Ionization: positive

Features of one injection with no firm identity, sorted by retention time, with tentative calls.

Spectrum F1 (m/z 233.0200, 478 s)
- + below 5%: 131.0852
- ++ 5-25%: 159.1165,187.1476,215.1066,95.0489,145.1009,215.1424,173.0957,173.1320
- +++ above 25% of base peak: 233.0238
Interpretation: Low-mass fragments fit 95.0489 C6H7O+.

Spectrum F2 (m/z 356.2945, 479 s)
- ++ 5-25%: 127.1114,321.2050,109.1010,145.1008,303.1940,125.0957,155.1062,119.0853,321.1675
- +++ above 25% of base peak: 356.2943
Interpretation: Low-mass fragments fit 155.1062 C9H15O2+, 127.1114 C8H15O+, 125.0957 C8H13O+, 119.0853 C9H11+, 109.1010 C8H13+.

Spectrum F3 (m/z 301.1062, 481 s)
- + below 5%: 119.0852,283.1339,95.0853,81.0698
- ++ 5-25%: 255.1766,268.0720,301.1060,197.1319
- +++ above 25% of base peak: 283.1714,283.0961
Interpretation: C17H17O5+; most likely C17H16O5 as [M+H]+. No structure assigned. Some main peaks are unassigned, so the spectrum may be mixed.
